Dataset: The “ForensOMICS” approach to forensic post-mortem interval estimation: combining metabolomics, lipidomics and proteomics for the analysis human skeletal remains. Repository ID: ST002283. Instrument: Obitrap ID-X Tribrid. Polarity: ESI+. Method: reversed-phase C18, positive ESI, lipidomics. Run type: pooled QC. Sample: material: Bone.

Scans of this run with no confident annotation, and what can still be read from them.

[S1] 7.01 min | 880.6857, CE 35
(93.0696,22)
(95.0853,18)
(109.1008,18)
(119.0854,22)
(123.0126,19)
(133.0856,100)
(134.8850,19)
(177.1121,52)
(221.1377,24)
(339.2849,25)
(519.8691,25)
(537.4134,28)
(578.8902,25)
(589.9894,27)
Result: By mass alone: 133.0856 C6H13O3+, 119.0854 C9H11+, 109.1008 C8H13+, 95.0853 C7H11+, 93.0696 C7H9+. Possible markers: 133.0856 (polyethylene glycol unit). Formula: undetermined. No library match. The spectrum may be mixed.

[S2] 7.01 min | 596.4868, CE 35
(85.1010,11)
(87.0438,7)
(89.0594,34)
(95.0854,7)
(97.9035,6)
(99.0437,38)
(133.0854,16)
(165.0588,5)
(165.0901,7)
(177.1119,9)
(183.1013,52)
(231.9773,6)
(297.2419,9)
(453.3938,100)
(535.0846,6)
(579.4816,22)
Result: Ion formula probably C35H66NO6+. This spectrum alone may not be enough to confirm it. Confidence 0.68.
Peak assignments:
  m/z 579.4816 C35H65NO5+•
  m/z 453.3938 C28H53O4+
  m/z 297.2419 C18H33O3+
  m/z 183.1013 C10H15O3+
  m/z 165.0901 C10H13O2+
  m/z 99.0437 C5H7O2+
  m/z 95.0854 C7H11+
  m/z 87.0438 C4H7O2+
  m/z 85.1010 C6H13+

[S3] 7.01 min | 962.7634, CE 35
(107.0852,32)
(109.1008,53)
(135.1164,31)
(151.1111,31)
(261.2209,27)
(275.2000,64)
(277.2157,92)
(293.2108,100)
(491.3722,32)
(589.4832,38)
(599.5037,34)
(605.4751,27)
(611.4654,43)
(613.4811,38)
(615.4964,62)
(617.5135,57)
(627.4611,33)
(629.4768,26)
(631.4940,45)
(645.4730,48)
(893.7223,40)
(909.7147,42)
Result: By mass alone: 151.1111 C10H15O+, 135.1164 C10H15+, 109.1008 C8H13+, 107.0852 C8H11+. Formula: undetermined. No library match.

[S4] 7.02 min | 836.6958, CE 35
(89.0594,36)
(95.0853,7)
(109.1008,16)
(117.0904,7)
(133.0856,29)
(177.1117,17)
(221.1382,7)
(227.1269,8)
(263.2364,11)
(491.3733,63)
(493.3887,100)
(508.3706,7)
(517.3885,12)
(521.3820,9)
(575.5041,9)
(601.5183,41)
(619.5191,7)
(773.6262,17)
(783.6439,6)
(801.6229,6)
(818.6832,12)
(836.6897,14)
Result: Ion formula probably C50H94NO8+.
Peak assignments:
  m/z 836.6897 C50H94NO8+ precursor
  m/z 818.6832 C50H92NO7+
  m/z 773.6262 C48H85O7+
  m/z 601.5183 C39H69O4+
  m/z 521.3820 C31H53O6+
  m/z 493.3887 C30H53O5+
  m/z 491.3733 C30H51O5+
  m/z 263.2364 C18H31O+
  m/z 227.1269 C12H19O4+
  m/z 117.0904 C6H13O2+
  m/z 109.1008 C8H13+
  m/z 95.0853 C7H11+

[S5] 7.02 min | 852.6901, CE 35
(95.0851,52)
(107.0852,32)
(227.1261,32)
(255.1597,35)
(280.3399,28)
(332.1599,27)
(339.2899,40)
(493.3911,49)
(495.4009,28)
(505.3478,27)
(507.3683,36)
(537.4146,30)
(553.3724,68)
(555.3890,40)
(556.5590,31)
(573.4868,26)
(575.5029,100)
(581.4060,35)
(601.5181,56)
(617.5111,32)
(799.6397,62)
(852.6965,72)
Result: By mass alone: 107.0852 C8H11+, 95.0851 C7H11+. Formula: undetermined. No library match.

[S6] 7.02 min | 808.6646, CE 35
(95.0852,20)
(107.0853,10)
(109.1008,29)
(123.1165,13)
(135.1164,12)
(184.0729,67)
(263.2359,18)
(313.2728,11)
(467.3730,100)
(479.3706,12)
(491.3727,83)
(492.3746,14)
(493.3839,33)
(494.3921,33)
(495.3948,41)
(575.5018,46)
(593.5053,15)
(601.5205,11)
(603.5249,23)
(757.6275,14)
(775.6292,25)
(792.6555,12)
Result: By mass alone: 135.1164 C10H15+, 123.1165 C9H15+, 109.1008 C8H13+, 107.0853 C8H11+, 95.0852 C7H11+. Formula: undetermined. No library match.

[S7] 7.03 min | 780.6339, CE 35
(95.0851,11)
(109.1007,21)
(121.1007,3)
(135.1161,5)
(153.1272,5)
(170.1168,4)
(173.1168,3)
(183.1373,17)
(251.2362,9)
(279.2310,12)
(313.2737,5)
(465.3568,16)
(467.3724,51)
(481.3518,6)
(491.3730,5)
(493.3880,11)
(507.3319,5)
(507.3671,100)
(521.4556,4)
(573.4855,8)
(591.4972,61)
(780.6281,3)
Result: Ion formula probably C46H86NO8+.
Peak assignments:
  m/z 780.6281 C46H86NO8+ precursor
  m/z 591.4972 C37H67O5+
  m/z 573.4855 C37H65O4+
  m/z 521.4556 C33H61O4+
  m/z 507.3671 C30H51O6+
  m/z 493.3880 C30H53O5+
  m/z 491.3730 C30H51O5+
  m/z 481.3518 C28H49O6+
  m/z 467.3724 C28H51O5+
  m/z 465.3568 C28H49O5+
  m/z 313.2737 C19H37O3+
  m/z 279.2310 C18H31O2+
  m/z 251.2362 C17H31O+
  m/z 183.1373 C11H19O2+
  m/z 153.1272 C10H17O+
  m/z 135.1161 C10H15+
  m/z 109.1007 C8H13+
  m/z 95.0851 C7H11+

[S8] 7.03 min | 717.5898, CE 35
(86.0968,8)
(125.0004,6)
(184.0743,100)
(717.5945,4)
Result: Tentatively the lipid SM 35:1;O2 (C40H82N2O6P, [M]+). Confidence 0.54.
Peak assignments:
  m/z 717.5945 C40H82N2O6P+ precursor
  m/z 184.0743 C12H10NO+
  m/z 125.0004 C2H6O4P+
  m/z 86.0968 C5H12N+

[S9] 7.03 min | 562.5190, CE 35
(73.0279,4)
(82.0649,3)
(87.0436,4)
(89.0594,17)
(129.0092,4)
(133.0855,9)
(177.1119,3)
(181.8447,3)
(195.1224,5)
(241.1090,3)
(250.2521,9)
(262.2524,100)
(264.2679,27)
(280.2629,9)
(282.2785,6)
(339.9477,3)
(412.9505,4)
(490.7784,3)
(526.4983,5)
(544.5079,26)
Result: By mass alone: 133.0855 C6H13O3+, 89.0594 C4H9O2+. Possible markers: 89.0594 (polyethylene glycol unit). Formula: undetermined. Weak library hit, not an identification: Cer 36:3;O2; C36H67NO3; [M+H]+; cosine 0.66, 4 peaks. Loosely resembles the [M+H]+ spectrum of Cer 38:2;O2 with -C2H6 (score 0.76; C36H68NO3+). The spectrum may be mixed.

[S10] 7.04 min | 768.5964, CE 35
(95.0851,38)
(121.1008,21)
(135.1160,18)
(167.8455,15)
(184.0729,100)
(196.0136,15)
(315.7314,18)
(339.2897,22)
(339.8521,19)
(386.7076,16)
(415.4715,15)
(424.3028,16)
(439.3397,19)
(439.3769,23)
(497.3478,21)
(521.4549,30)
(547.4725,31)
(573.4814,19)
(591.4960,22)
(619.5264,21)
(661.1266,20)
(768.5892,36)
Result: Ion formula probably C41H84N3NaO6P+. This ion alone may not settle the call.

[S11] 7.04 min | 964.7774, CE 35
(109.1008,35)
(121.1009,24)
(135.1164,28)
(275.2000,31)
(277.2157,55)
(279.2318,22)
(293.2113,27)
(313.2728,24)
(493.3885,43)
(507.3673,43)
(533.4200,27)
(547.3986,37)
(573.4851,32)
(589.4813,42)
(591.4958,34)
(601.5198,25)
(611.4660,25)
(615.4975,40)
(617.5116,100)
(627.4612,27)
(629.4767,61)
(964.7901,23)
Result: By mass alone: 135.1164 C10H15+, 121.1009 C9H13+, 109.1008 C8H13+. Formula: undetermined. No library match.

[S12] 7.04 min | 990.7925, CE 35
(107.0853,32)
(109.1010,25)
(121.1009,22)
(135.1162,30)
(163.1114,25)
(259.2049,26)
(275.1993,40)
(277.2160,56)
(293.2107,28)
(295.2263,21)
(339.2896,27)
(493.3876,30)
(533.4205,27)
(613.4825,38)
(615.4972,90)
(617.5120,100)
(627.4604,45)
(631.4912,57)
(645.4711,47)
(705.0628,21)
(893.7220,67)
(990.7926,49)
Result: By mass alone: 163.1114 C11H15O+, 135.1162 C10H15+, 121.1009 C9H13+, 109.1010 C8H13+, 107.0853 C8H11+. Formula: undetermined. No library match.

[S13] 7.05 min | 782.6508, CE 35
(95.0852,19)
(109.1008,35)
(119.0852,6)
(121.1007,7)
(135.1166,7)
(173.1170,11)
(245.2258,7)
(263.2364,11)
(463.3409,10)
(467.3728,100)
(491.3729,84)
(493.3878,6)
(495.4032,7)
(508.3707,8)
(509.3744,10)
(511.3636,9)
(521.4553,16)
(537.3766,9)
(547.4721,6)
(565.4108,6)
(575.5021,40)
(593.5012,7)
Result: Ion formula probably C46H88NO8+.
Peak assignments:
  m/z 575.5021 C37H67O4+
  m/z 547.4721 C35H63O4+
  m/z 521.4553 C33H61O4+
  m/z 495.4032 C30H55O5+
  m/z 493.3878 C30H53O5+
  m/z 467.3728 C28H51O5+
  m/z 263.2364 C18H31O+
  m/z 245.2258 C18H29+
  m/z 173.1170 C9H17O3+
  m/z 135.1166 C10H15+
  m/z 121.1007 C9H13+
  m/z 119.0852 C9H11+
  m/z 109.1008 C8H13+
  m/z 95.0852 C7H11+

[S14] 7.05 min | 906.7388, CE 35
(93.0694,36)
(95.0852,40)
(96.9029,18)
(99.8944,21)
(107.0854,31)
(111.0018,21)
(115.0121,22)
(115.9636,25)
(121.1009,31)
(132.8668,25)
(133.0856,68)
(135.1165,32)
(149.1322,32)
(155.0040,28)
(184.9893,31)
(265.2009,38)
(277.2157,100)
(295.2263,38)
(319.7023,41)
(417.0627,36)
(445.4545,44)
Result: By mass alone: 149.1322 C11H17+, 135.1165 C10H15+, 133.0856 C6H13O3+, 121.1009 C9H13+, 107.0854 C8H11+, 95.0852 C7H11+, 93.0694 C7H9+. Possible markers: 133.0856 (polyethylene glycol unit). Formula: undetermined. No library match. The spectrum may be mixed.

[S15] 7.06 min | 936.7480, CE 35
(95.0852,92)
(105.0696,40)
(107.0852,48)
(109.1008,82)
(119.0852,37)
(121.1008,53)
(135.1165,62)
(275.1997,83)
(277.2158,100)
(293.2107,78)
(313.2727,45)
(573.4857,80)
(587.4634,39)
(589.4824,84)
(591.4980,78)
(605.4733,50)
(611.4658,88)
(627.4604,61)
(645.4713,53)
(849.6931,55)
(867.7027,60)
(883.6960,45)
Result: Ion formula probably C55H102NO10+. Confidence 0.65.
Peak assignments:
  m/z 883.6960 C55H95O8+
  m/z 605.4733 C37H65O6+
  m/z 591.4980 C37H67O5+
  m/z 589.4824 C37H65O5+
  m/z 587.4634 C37H63O5+
  m/z 573.4857 C37H65O4+
  m/z 313.2727 C19H37O3+
  m/z 293.2107 C18H29O3+
  m/z 277.2158 C18H29O2+
  m/z 275.1997 C18H27O2+
  m/z 135.1165 C10H15+
  m/z 121.1008 C9H13+
  m/z 119.0852 C9H11+
  m/z 109.1008 C8H13+
  m/z 107.0852 C8H11+
  m/z 105.0696 C8H9+
  m/z 95.0852 C7H11+
